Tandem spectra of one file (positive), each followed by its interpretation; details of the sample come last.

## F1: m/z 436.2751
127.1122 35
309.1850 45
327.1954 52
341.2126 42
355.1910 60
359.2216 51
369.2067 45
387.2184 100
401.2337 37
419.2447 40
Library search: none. Formula: undetermined. Low-mass fragments fit 127.1122 C8H15O+. Retention time: 5.9 min.

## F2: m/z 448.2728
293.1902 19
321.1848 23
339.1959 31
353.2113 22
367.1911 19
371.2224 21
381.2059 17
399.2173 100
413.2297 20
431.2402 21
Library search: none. Formula: undetermined. Retention time: 6.0 min.

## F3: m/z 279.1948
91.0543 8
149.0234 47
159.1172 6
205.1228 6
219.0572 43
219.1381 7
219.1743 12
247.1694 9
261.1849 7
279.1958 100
Likely formula C17H26O3 ([M+H]+, ion C17H27O3+). Retention time: 5.8 min.

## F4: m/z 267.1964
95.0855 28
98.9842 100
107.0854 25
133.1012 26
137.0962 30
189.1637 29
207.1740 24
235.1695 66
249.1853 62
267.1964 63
Ion formula C16H27O3+; adduct and structure open. (p = 0.99). Retention time: 5.9 min.

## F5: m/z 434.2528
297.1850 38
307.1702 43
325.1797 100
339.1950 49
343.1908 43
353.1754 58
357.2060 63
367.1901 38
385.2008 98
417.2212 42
Tentative composition C24H36NO6+. (p = 0.79). Retention time: 5.9 min.
Structure candidates for C24H32O6 [M+NH4]+, most likely first: COC(=O)C1CC2=CC(=O)CCC2(C)C2C(O)CC3(C)C(CCC34CCC(=O)O4)C12: 20%; other: 80%

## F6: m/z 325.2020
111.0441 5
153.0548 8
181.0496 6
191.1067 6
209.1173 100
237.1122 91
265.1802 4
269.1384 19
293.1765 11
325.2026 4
Likely formula C18H28O5 ([M+H]+, ion C18H29O5+). (p = 0.83). Retention time: 5.8 min.

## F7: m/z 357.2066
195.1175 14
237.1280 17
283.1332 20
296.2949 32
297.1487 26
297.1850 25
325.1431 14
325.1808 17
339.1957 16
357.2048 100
Ion formula C22H29O4+; adduct and structure open. (p = 1.00). Retention time: 5.9 min.

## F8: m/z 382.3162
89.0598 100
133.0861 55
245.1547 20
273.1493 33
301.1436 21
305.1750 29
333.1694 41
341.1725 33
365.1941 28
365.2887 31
Likely formula C19H40O6 ([M+NH4]+, ion C19H44NO6+). Some main peaks are unassigned, so the spectrum may be mixed. Retention time: 5.8 min.

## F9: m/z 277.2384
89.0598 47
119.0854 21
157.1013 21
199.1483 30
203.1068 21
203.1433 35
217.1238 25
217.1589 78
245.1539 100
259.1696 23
Ion formula C15H33O4+; adduct and structure open. This scan alone may not settle the call. Some main peaks are unassigned, so the spectrum may be mixed. Retention time: 5.8 min.

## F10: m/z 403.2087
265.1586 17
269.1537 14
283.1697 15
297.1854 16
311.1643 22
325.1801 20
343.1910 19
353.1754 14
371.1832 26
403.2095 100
Ion formula C23H31O6+; adduct and structure open. (p = 1.00). Retention time: 5.8 min.

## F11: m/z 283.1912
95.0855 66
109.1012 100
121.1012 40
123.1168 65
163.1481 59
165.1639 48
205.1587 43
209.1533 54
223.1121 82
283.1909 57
Likely formula C16H26O4 ([M+H]+, ion C16H27O4+). (p = 0.86). Retention time: 5.8 min.

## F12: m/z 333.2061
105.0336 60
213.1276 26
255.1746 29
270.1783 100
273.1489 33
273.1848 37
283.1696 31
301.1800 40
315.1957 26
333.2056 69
Ion formula C20H29O4+; adduct and structure open. (p = 1.00). Retention time: 5.9 min.

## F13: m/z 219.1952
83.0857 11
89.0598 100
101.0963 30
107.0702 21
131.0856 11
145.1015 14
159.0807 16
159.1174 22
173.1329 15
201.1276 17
[M+H]+ of C12H26O3; a weak lead is 1-[2-(2-butoxyethoxy)ethoxy]butane, CCCCOCCOCCOCCCC or something close to it. Class: Organooxygen compounds. (p = 0.50). Retention time: 5.8 min.

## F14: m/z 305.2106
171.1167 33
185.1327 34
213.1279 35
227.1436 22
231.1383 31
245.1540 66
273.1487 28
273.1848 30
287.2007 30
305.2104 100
Ion formula C19H29O3+; adduct and structure open. This scan alone may not settle the call. (p = 0.98). Retention time: 5.9 min.

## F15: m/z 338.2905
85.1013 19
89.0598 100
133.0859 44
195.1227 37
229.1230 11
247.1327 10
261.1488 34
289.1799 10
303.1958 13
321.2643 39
[M+NH4]+ of C17H36O5; a weak lead is 2-[2-[2-(2-nonoxyethoxy)ethoxy]ethoxy]ethanol, CCCCCCCCCOCCOCCOCCOCCO or something close to it. (p = 0.51). Retention time: 5.8 min.
Structure candidates for C17H36O5 [M+NH4]+, most likely first: 2-[2-[2-(2-nonoxyethoxy)ethoxy]ethoxy]ethanol, CCCCCCCCCOCCOCCOCCOCCO: 34%; other: 66%

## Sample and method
Source given for the study: environmental samples
MS platform: Q Exactive
Sample metadata: method: C18 reverse phase, Q Exactive, positive ESI; material: dissolved organic matter from seawater (PPL extract); extract: solid phase extraction (PPL), methanol; setting: Station M
Project: Lab ETNP 2017 and 2018
